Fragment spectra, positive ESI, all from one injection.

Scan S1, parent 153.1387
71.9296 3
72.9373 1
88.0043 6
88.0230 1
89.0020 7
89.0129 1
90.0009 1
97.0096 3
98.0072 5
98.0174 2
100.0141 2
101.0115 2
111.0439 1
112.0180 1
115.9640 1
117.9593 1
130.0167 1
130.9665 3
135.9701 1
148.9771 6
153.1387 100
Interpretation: Best ion formula, uncertain: C9H17N2+. Another ion of the same compound would help confirm this. RT = 14.8 min

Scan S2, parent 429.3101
57.0703 9 [C4H9+]
67.0546 5 [C5H7+]
74.0968 4 [C4H12N+]
81.0700 5 [C6H9+]
86.0965 36 [C5H12N+]
95.0854 4
123.0440 7 [C7H7O2+]
128.1071 4
131.0492 8 [C9H7O+]
135.0440 99 [C8H7O2+]
135.1165 4
136.0474 5
149.0599 5 [C9H9O2+]
161.0598 14 [C10H9O2+]
173.0598 5 [C11H9O2+]
175.0754 7 [C11H11O2+]
187.0752 10 [C12H11O2+]
201.0902 4
283.1688 21 [C19H23O2+ loss of C7H18N2O]
311.1632 5
384.2533 100 [C24H34NO3+ loss of C2H7N]
385.2566 15
Interpretation: Best ion formula, uncertain: C26H41N2O3+. RT = 14.8 min

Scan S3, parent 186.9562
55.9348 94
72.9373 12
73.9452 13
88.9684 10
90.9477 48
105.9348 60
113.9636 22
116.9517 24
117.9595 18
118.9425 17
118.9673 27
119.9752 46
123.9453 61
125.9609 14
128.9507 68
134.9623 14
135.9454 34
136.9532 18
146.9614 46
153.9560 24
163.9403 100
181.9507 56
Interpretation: Likely inorganic or metal-containing ion. RT = 14.8 min

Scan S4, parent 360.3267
55.0547 8 [C4H7+]
57.0704 18 [C4H9+]
67.0546 21 [C5H7+]
69.0701 12 [C5H9+]
74.0966 7 [C4H12N+]
79.0543 7 [C6H7+]
81.0335 5 [C5H5O+]
81.0700 27 [C6H9+]
83.0857 8 [C6H11+]
91.0541 5 [C7H7+]
93.0700 10 [C7H9+]
95.0856 25 [C7H11+]
107.0855 9 [C8H11+]
109.1012 12 [C8H13+]
121.1011 13 [C9H13+]
123.1169 4 [C9H15+]
128.1069 5 [C7H14NO+]
133.1013 5 [C10H13+]
135.1165 10 [C10H15+]
166.1227 4 [C10H16NO+ loss of C14H26]
287.2346 9
360.3265 100 [C24H42NO+ (precursor)]
Interpretation: A weak lead: FA 20:4 amide of isobutylamine, C24H41NO, [M+H]+. RT = 14.8 min

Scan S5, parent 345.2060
105.0335 10 [C7H5O+]
195.0292 11
203.0701 2
233.0809 100 [C13H13O4+ loss of C8H16]
234.0855 7
289.1427 45 [C17H21O4+ loss of C4H8]
290.1463 5
Interpretation: Likely formula C21H28O4 ([M+H]+, ion C21H29O4+). RT = 14.9 min

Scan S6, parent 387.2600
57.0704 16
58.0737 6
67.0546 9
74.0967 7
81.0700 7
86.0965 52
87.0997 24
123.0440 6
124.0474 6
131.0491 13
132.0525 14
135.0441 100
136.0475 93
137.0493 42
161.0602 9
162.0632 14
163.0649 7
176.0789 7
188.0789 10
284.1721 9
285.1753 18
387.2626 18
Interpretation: By mass alone: 86.0965 C5H12N+, 81.0700 C6H9+, 74.0967 C4H12N+, 67.0546 C5H7+, 57.0704 C4H9+. Often a marker: 86.0965 (leucine or isoleucine immonium); isomers are possible. RT = 14.7 min

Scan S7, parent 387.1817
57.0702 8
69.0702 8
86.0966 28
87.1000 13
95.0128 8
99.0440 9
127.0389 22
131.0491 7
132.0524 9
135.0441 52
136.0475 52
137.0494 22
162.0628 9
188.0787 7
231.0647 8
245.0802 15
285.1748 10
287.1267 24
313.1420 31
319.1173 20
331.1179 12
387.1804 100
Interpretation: Neutral losses: C4H8 to 331.1179. By mass alone: 95.0128 C5H3O2+, 86.0966 C5H12N+, 69.0702 C5H9+, 57.0702 C4H9+. Often a marker: 86.0966 (leucine or isoleucine immonium); isomers are possible. RT = 14.8 min

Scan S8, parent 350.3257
57.0704 23 [C4H9+]
71.0858 21 [C5H11+]
73.0286 26 [C3H5O2+]
85.1014 13 [C6H13+]
89.0598 100
90.9767 4
107.0701 3
133.0861 25
151.0965 68 [C6H15O4+ loss of C13H29N]
231.0676 3
245.2917 2
333.2570 2
333.3001 5 [C19H41O4+ loss of NH3]
Interpretation: Tentatively 2-[2-(2-tridecoxyethoxy)ethoxy]ethanol, CCCCCCCCCCCCCOCCOCCOCCO or a related isomer (C19H40O4, [M+NH4]+). RT = 14.8 min.
Ranked candidates for C19H40O4 [M+NH4]+: 0.57 2-[2-(2-tridecoxyethoxy)ethoxy]ethanol, CCCCCCCCCCCCCOCCOCCOCCO; 0.07 2-[2-[2-(11-methyldodecoxy)ethoxy]ethoxy]ethanol, CC(C)CCCCCCCCCCOCCOCCOCCO; 0.36 not listed

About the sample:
Acquired on: Q-Exactive plus
Dose: concentration level 1
Material: NIH standard mixture
Run type: standard
Method: MS1 resolution 17K, TOP8
Study: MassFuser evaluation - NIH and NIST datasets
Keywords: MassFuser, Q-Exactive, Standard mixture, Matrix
